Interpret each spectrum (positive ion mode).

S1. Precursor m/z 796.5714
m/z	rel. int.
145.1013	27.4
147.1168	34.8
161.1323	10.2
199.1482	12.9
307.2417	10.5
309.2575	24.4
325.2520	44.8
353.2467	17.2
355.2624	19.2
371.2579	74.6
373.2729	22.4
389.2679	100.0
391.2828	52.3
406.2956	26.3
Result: Best ion formula, uncertain: C48H78NO8+. RT 391 s.
Assigned peaks: 145.1013 = C11H13+; 147.1168 = C11H15+; 161.1323 = C12H17+; 199.1482 = C15H19+; 307.2417 = C23H31+; 309.2575 = C23H33+; 325.2520 = C23H33O+; 353.2467 = C24H33O2+; 355.2624 = C24H35O2+; 371.2579 = C24H35O3+; 373.2729 = C24H37O3+; 389.2679 = C24H37O4+; 391.2828 = C24H39O4+; 406.2956 = C24H40NO4+

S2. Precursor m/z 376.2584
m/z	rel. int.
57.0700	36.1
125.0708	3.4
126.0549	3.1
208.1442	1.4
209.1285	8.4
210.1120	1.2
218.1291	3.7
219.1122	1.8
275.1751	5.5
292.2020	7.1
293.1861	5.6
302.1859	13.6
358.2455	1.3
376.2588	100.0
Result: [M+H]+ of C21H33N3O3, probably CC(C)(C)C(=O)Nc1cc(NC(=O)C(C)(C)C)cc(NC(=O)C(C)(C)C)c1. RT 383 s.
Chance of each structure for C21H33N3O3 [M+H]+: CC(C)(C)C(=O)Nc1cc(NC(=O)C(C)(C)C)cc(NC(=O)C(C)(C)C)c1 0.75; other 0.25
Assigned peaks: 57.0700 = C4H9+; 125.0708 = C6H9N2O+; 126.0549 = C6H8NO2+; 209.1285 = C11H17N2O2+; 218.1291 = C12H16N3O+; 219.1122 = C12H15N2O2+; 275.1751 = C16H23N2O2+; 292.2020 = C16H26N3O2+ (C5H8O lost); 293.1861 = C16H25N2O3+ (C5H9N lost); 302.1859 = C17H24N3O2+ (C4H10O lost); 376.2588 = C21H34N3O3+ precursor

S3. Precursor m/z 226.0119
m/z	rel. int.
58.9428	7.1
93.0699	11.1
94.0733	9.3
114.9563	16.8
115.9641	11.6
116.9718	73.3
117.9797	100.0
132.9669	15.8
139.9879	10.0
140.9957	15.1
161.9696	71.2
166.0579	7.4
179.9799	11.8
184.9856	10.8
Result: Likely inorganic or metal-containing ion. RT 401 s.

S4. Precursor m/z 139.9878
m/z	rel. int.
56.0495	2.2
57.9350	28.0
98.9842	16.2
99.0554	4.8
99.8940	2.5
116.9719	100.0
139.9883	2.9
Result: Likely inorganic or metal-containing ion. This scan alone may not settle the call. RT 391 s.

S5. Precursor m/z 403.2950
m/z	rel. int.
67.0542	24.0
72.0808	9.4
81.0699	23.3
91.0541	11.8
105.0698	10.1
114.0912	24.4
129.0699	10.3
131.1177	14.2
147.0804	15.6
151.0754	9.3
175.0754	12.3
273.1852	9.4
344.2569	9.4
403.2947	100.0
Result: Best ion formula, uncertain: C24H39N2O3+. RT 391 s.
Assigned peaks: 67.0542 = C5H7+; 72.0808 = C4H10N+; 81.0699 = C6H9+; 91.0541 = C7H7+; 105.0698 = C8H9+; 114.0912 = C6H12NO+; 129.0699 = C10H9+; 131.1177 = C6H15N2O+; 147.0804 = C10H11O+; 151.0754 = C9H11O2+; 175.0754 = C11H11O2+; 273.1852 = C18H25O2+; 403.2947 = C24H39N2O3+ precursor

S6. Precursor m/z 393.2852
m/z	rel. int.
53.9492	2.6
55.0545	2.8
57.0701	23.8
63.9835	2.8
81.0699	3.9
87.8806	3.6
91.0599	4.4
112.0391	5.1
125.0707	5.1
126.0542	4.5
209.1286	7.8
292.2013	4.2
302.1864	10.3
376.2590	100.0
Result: Tentatively CC(C)(C)C(=O)Nc1cc(NC(=O)C(C)(C)C)cc(NC(=O)C(C)(C)C)c1 (C21H33N3O3, [M+NH4]+). Class: Benzene and substituted derivatives. RT 386 s.
Chance of each structure for C21H33N3O3 [M+NH4]+: CC(C)(C)C(=O)Nc1cc(NC(=O)C(C)(C)C)cc(NC(=O)C(C)(C)C)c1 0.58; other 0.42
Assigned peaks: 57.0701 = C4H9+; 112.0391 = C5H6NO2+; 125.0707 = C6H9N2O+; 126.0542 = C6H8NO2+; 209.1286 = C11H17N2O2+; 292.2013 = C16H26N3O2+; 302.1864 = C19H26O3+•; 376.2590 = C21H34N3O3+ (NH3 lost)

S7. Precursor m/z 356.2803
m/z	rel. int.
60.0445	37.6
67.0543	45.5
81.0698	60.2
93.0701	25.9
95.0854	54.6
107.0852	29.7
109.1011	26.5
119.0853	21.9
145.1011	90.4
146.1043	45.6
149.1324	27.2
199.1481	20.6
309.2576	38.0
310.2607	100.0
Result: Small ions: 149.1324 C11H17+, 145.1011 C11H13+, 119.0853 C9H11+, 109.1011 C8H13+, 107.0852 C8H11+, 95.0854 C7H11+, 93.0701 C7H9+, 81.0698 C6H9+, 67.0543 C5H7+, 60.0445 C2H6NO+. Formula: undetermined. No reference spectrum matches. RT 388 s.

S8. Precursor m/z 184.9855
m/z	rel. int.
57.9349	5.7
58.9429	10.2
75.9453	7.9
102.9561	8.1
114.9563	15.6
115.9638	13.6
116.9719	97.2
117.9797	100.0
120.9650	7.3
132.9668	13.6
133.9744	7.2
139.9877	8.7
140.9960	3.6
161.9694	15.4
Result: Likely inorganic or metal-containing ion. RT 397 s.

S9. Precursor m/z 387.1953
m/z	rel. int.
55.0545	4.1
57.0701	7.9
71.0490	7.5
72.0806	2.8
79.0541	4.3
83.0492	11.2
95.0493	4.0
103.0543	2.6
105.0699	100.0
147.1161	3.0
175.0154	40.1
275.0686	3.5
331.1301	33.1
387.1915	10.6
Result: Small ions: 105.0699 C8H9+, 83.0492 C5H7O+, 71.0490 C4H7O+, 57.0701 C4H9+. Formula: undetermined. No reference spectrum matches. RT 396 s.

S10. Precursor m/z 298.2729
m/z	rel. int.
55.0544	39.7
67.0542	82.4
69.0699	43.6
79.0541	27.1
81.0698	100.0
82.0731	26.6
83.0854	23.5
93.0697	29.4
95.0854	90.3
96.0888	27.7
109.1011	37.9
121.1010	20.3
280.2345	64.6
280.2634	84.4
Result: Composition C18H36NO2+; not identified further. RT 386 s.
Assigned peaks: 55.0544 = C4H7+; 67.0542 = C5H7+; 69.0699 = C5H9+; 79.0541 = C6H7+; 81.0698 = C6H9+; 83.0854 = C6H11+; 93.0697 = C7H9+; 95.0854 = C7H11+; 109.1011 = C8H13+; 121.1010 = C9H13+; 280.2634 = C18H34NO+ (H2O lost)

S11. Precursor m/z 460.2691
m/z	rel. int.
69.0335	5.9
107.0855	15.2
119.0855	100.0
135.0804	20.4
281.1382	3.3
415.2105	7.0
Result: Best ion formula, uncertain: C26H38NO6+. This scan alone may not settle the call. RT 395 s.
Assigned peaks: 69.0335 = C4H5O+; 107.0855 = C8H11+; 119.0855 = C9H11+; 135.0804 = C9H11O+; 415.2105 = C24H31O6+ (C2H7N lost)

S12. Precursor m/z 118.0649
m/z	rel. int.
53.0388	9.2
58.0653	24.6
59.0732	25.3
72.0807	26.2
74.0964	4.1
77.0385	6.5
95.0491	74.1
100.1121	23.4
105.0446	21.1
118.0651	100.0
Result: Composition C8H8N+; not identified further. RT 380 s.

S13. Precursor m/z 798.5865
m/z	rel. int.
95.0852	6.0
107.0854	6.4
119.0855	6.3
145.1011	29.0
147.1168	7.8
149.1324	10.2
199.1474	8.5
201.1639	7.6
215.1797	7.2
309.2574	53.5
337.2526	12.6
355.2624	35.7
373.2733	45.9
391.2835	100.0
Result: Likely 12-Ketolithocholic acid, CC(CCC(=O)O)C1CCC2C3CCC4CC(O)CCC4(C)C3CC(=O)C12C or a close isomer (C24H38O4, [2M+NH4]+). Class: Steroids and steroid derivatives. This ion alone may not settle the call. RT 389 s.
Assigned peaks: 95.0852 = C7H11+; 107.0854 = C8H11+; 119.0855 = C9H11+; 145.1011 = C11H13+; 147.1168 = C11H15+; 149.1324 = C11H17+; 199.1474 = C15H19+; 201.1639 = C15H21+; 215.1797 = C16H23+; 309.2574 = C23H33+; 337.2526 = C24H33O+; 355.2624 = C24H35O2+; 373.2733 = C24H37O3+; 391.2835 = C24H39O4+

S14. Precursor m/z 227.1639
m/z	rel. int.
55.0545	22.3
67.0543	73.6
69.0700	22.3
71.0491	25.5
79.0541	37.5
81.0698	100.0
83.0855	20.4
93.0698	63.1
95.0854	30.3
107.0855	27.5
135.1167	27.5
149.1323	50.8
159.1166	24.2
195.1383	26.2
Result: Ion C13H23O3+, likely [M+H]+ of C13H22O3; structure open. Class: Fatty Acyls. RT 377 s.
Assigned peaks: 55.0545 = C4H7+; 67.0543 = C5H7+; 69.0700 = C5H9+; 71.0491 = C4H7O+; 79.0541 = C6H7+; 81.0698 = C6H9+; 83.0855 = C6H11+; 93.0698 = C7H9+; 95.0854 = C7H11+; 107.0855 = C8H11+; 135.1167 = C10H15+ (C3H8O3 lost); 149.1323 = C11H17+ (C2H6O3 lost); 159.1166 = C12H15+ (CH8O3 lost); 195.1383 = C12H19O2+ (CH4O lost)

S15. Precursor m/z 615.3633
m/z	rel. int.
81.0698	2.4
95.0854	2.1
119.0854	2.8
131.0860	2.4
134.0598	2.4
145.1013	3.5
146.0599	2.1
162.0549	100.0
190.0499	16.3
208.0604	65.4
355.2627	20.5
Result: Best ion formula, uncertain: C34H51N2O8+. RT 394 s.
Assigned peaks: 162.0549 = C9H8NO2+; 190.0499 = C10H8NO3+; 208.0604 = C10H10NO4+; 355.2627 = C24H35O2+

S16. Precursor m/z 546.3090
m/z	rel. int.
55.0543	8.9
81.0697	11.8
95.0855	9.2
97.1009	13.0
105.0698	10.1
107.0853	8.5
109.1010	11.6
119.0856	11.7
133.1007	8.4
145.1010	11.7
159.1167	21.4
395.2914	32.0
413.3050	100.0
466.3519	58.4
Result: Composition C27H48NO8S+; not identified further. Class: Steroids and steroid derivatives. RT 378 s.
Assigned peaks: 55.0543 = C4H7+; 81.0697 = C6H9+; 95.0855 = C7H11+; 97.1009 = C7H13+; 105.0698 = C8H9+; 107.0853 = C8H11+; 109.1010 = C8H13+; 119.0856 = C9H11+; 133.1007 = C10H13+; 145.1010 = C11H13+; 159.1167 = C12H15+; 466.3519 = C27H48NO5+ (SO3 lost)

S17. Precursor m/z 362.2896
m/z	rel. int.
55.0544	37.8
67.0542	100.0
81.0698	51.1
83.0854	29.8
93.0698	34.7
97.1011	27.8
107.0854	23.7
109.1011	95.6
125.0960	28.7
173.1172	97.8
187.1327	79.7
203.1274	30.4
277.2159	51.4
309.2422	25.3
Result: Ion C19H40NO5+, likely [M+NH4]+ of C19H36O5; structure open. Class: Fatty Acyls. RT 377 s.
Assigned peaks: 55.0544 = C4H7+; 67.0542 = C5H7+; 81.0698 = C6H9+; 83.0854 = C6H11+; 93.0698 = C7H9+; 97.1011 = C7H13+; 107.0854 = C8H11+; 109.1011 = C8H13+; 125.0960 = C8H13O+; 173.1172 = C9H17O3+; 187.1327 = C10H19O3+; 203.1274 = C10H19O4+; 277.2159 = C18H29O2+ (CH11NO3 lost); 309.2422 = C19H33O3+ (2 H2O + NH3 lost)

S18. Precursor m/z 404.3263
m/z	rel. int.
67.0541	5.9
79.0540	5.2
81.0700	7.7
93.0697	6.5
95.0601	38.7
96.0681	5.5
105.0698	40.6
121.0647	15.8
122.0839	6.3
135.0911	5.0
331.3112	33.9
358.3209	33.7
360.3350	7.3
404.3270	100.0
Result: Best ion formula, uncertain: C24H42N3O2+. RT 394 s.
Assigned peaks: 67.0541 = C5H7+; 79.0540 = C6H7+; 81.0700 = C6H9+; 93.0697 = C7H9+; 95.0601 = C5H7N2+; 105.0698 = C8H9+; 121.0647 = C8H9O+; 122.0839 = C7H10N2+•; 135.0911 = C8H11N2+; 331.3112 = C22H39N2+ (C2H3NO2 lost); 358.3209 = C23H40N3+ (CH2O2 lost); 404.3270 = C24H42N3O2+ precursor

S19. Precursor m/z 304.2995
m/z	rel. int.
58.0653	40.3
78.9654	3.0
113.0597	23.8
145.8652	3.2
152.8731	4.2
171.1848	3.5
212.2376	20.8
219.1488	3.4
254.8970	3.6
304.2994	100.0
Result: Composition C21H38N+; not identified further. This scan alone may not settle the call. RT 397 s.
Assigned peaks: 58.0653 = C3H8N+; 212.2376 = C14H30N+ (C7H8 lost); 304.2994 = C21H38N+ precursor

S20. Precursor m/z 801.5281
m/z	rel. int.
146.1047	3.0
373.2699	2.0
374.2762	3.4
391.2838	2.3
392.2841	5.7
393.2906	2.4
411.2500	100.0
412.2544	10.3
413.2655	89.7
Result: Best ion formula, uncertain: C48H74NaO8+. This ion alone may not settle the call. RT 390 s.
Assigned peaks: 411.2500 = C24H36NaO4+; 413.2655 = C24H38NaO4+

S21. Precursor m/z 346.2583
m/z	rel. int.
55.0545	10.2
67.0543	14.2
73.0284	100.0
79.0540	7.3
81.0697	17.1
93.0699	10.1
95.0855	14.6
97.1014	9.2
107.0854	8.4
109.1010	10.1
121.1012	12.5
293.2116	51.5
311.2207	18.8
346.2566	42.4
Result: Composition C18H36NO5+; not identified further. This scan alone may not settle the call. RT 373 s.
Assigned peaks: 55.0545 = C4H7+; 67.0543 = C5H7+; 73.0284 = C3H5O2+; 79.0540 = C6H7+; 81.0697 = C6H9+; 93.0699 = C7H9+; 95.0855 = C7H11+; 97.1014 = C7H13+; 107.0854 = C8H11+; 109.1010 = C8H13+; 121.1012 = C9H13+; 293.2116 = C18H29O3+ (2 H2O + NH3 lost); 311.2207 = C18H31O4+ (H2O + NH3 lost); 346.2566 = C18H36NO5+ precursor

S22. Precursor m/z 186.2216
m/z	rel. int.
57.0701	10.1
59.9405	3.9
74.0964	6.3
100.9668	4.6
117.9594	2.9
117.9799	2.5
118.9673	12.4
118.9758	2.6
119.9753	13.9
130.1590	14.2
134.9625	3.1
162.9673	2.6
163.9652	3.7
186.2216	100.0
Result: Composition C12H28N+; not identified further. RT 400 s.

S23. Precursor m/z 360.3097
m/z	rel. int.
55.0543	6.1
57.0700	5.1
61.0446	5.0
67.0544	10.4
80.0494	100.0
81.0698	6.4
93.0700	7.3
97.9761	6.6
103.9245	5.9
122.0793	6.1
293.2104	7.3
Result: Best ion formula, uncertain: C20H42NO4+. This scan alone may not settle the call. RT 391 s.
Assigned peaks: 55.0543 = C4H7+; 57.0700 = C4H9+; 67.0544 = C5H7+; 81.0698 = C6H9+; 93.0700 = C7H9+

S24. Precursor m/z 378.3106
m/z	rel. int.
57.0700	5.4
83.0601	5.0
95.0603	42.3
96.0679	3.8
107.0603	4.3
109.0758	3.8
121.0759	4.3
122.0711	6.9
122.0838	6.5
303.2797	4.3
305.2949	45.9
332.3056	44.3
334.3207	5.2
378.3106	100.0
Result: Composition C22H40N3O2+; not identified further. Class: Carboxylic acids and derivatives. This scan alone may not settle the call. RT 382 s.
Chance of each structure for C22H39N3O2 [M+H]+: CCCCCCC=CCCCCCCCCNC(Cc1cnc[nH]1)C(=O)O (in silico) 0.06; CCCCCCCCCCCCCCCC1NC(C(=O)O)Cc2[nH]cnc21 (in silico) 0.05; other 0.89
Assigned peaks: 57.0700 = C4H9+; 83.0601 = C4H7N2+; 95.0603 = C5H7N2+; 107.0603 = C6H7N2+; 109.0758 = C6H9N2+; 121.0759 = C7H9N2+; 122.0711 = C6H8N3+; 122.0838 = C7H10N2+•; 303.2797 = C20H35N2+ (C2H5NO2 lost); 305.2949 = C20H37N2+ (C2H3NO2 lost); 332.3056 = C21H38N3+ (CH2O2 lost); 334.3207 = C21H40N3+ (CO2 lost); 378.3106 = C22H40N3O2+ precursor

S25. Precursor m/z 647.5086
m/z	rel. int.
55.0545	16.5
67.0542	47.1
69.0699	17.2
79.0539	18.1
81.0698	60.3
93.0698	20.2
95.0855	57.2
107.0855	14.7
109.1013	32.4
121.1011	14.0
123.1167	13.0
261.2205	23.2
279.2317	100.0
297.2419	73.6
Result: Best ion formula, uncertain: C36H71O9+. This ion alone may not settle the call. RT 394 s.
Assigned peaks: 55.0545 = C4H7+; 67.0542 = C5H7+; 69.0699 = C5H9+; 79.0539 = C6H7+; 81.0698 = C6H9+; 93.0698 = C7H9+; 95.0855 = C7H11+; 107.0855 = C8H11+; 109.1013 = C8H13+; 121.1011 = C9H13+; 123.1167 = C9H15+; 261.2205 = C18H29O+; 279.2317 = C18H31O2+; 297.2419 = C18H33O3+

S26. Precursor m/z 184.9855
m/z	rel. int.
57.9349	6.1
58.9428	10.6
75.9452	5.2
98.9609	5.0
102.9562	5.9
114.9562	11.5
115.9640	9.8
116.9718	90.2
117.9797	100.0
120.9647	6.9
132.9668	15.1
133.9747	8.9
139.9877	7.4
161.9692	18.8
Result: Likely inorganic or metal-containing ion. RT 377 s.

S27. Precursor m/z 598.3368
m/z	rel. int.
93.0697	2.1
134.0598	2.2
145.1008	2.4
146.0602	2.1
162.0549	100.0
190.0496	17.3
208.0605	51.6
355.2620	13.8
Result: Tentative formulas, best first: C34H48NO8+ (score 0.81, explains 98%). Assuming C34H48NO8+: main product ions: 355.2620 C24H35O2+, 208.0605 C10H10NO4+, 190.0496 C10H8NO3+, 162.0549 C9H8NO2+. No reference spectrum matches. RT 392 s.

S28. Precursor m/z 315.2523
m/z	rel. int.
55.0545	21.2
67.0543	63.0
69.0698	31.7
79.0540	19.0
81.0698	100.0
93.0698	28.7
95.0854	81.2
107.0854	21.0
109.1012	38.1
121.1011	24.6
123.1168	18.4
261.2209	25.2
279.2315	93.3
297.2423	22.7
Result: A weak lead: FA 18:1;O2, C18H34O4, [M+H]+. RT 381 s.
Assigned peaks: 55.0545 = C4H7+; 67.0543 = C5H7+; 69.0698 = C5H9+; 79.0540 = C6H7+; 81.0698 = C6H9+; 93.0698 = C7H9+; 95.0854 = C7H11+; 107.0854 = C8H11+; 109.1012 = C8H13+; 121.1011 = C9H13+; 123.1168 = C9H15+; 261.2209 = C18H29O+ (3 H2O lost); 279.2315 = C18H31O2+ (2 H2O lost); 297.2423 = C18H33O3+ (H2O lost)

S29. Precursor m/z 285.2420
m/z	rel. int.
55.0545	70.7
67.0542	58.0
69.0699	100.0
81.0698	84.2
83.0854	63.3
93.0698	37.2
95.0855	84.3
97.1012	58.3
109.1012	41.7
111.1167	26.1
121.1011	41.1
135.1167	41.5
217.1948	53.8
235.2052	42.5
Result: Composition C17H33O3+; not identified further. RT 384 s.
Assigned peaks: 55.0545 = C4H7+; 67.0542 = C5H7+; 69.0699 = C5H9+; 81.0698 = C6H9+; 83.0854 = C6H11+; 93.0698 = C7H9+; 95.0855 = C7H11+; 97.1012 = C7H13+; 109.1012 = C8H13+; 111.1167 = C8H15+; 121.1011 = C9H13+; 135.1167 = C10H15+; 217.1948 = C16H25+ (CH8O3 lost); 235.2052 = C16H27O+ (CH6O2 lost)

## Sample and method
Sample origin: Mus musculus
Mass spectrometer: Q Exactive
Extract: 70% methanol
Genotype: heterozygous Baat knockout
Material: feces
Data set: BAAT knockout mouse metabolome
Accession: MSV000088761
